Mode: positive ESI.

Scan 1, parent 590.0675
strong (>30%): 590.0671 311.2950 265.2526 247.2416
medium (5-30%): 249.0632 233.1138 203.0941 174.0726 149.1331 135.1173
No confident match or formula. It comes off at 10.3 min.

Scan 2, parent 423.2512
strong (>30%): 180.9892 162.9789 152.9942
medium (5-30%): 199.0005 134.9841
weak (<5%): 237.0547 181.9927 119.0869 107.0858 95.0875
Tentatively dibutyl 2-dibutoxyphosphorylbutanedioate, CCCCOC(=O)CC(C(=O)OCCCC)P(=O)(OCCCC)OCCCC (C20H39O7P, [M+H]+). This scan alone may not settle the call. It comes off at 10.6 min.
Assigned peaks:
- m/z 134.9841 C3H4O4P+
- m/z 152.9942 C3H6O5P+
- m/z 162.9789 C4H4O5P+
- m/z 180.9892 C4H6O6P+
- m/z 199.0005 C4H8O7P+
- m/z 237.0547 C8H14O6P+
Candidates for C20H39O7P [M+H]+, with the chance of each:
- 58% dibutyl 2-dibutoxyphosphorylbutanedioate, CCCCOC(=O)CC(C(=O)OCCCC)P(=O)(OCCCC)OCCCC
- 42% other

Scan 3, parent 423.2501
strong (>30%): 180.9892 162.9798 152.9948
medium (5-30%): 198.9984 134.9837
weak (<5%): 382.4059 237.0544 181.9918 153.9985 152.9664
Tentatively dibutyl 2-dibutoxyphosphorylbutanedioate, CCCCOC(=O)CC(C(=O)OCCCC)P(=O)(OCCCC)OCCCC (C20H39O7P, [M+H]+). This scan alone may not settle the call. It comes off at 10.7 min.
Assigned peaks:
- m/z 134.9837 C3H4O4P+
- m/z 152.9948 C3H6O5P+
- m/z 162.9798 C4H4O5P+
- m/z 180.9892 C4H6O6P+
- m/z 198.9984 C4H8O7P+
- m/z 237.0544 C8H14O6P+
Candidates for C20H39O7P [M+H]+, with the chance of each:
- 55% dibutyl 2-dibutoxyphosphorylbutanedioate, CCCCOC(=O)CC(C(=O)OCCCC)P(=O)(OCCCC)OCCCC
- 45% other

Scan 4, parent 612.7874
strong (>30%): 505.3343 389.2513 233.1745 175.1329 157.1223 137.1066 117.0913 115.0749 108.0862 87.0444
Low-mass fragments fit 87.0444 C4H7O2+. It comes off at 10.7 min.

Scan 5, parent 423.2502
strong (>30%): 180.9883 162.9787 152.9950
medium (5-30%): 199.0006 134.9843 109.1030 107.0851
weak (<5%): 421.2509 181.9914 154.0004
Tentatively dibutyl 2-dibutoxyphosphorylbutanedioate, CCCCOC(=O)CC(C(=O)OCCCC)P(=O)(OCCCC)OCCCC (C20H39O7P, [M+H]+). This scan alone may not settle the call. It comes off at 11.1 min.
Assigned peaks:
- m/z 107.0851 C8H11+
- m/z 109.1030 C8H13+
- m/z 134.9843 C3H4O4P+
- m/z 152.9950 C3H6O5P+
- m/z 162.9787 C4H4O5P+
- m/z 180.9883 C4H6O6P+
Candidates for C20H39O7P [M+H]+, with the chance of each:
- 58% dibutyl 2-dibutoxyphosphorylbutanedioate, CCCCOC(=O)CC(C(=O)OCCCC)P(=O)(OCCCC)OCCCC
- 42% other

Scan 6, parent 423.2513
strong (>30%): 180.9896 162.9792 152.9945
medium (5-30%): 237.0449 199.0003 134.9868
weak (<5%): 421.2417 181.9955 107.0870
Tentatively dibutyl 2-dibutoxyphosphorylbutanedioate, CCCCOC(=O)CC(C(=O)OCCCC)P(=O)(OCCCC)OCCCC (C20H39O7P, [M+H]+). This scan alone may not settle the call. It comes off at 11.2 min.
Assigned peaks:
- m/z 152.9945 C3H6O5P+
- m/z 162.9792 C4H4O5P+
- m/z 180.9896 C4H6O6P+
- m/z 199.0003 C4H8O7P+
Candidates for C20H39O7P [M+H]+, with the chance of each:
- 56% dibutyl 2-dibutoxyphosphorylbutanedioate, CCCCOC(=O)CC(C(=O)OCCCC)P(=O)(OCCCC)OCCCC
- 44% other

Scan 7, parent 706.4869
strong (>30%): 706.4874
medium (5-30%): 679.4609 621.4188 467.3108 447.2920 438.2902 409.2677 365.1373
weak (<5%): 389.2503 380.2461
Tentative formulas, best first: C40H68NO9+ 0.15. It comes off at 11.8 min.

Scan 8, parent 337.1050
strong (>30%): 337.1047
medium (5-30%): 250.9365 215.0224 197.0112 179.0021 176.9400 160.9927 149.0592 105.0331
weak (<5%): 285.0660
Best ion formula, uncertain: C18H18NaO5+. This scan alone may not settle the call. It comes off at 12.3 min.

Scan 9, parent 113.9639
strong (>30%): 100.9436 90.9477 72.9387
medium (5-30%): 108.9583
Reads as inorganic or metal-containing ion. It comes off at 12.3 min.

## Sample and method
Species: Homo sapiens
Mass spectrometer: maXis
Preparation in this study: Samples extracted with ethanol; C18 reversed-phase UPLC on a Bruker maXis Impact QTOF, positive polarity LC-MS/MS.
Method: C18 RP-UPLC maXis Impact positive mode
Clinical group: healthy late preterm infant
Material: feces
Keywords: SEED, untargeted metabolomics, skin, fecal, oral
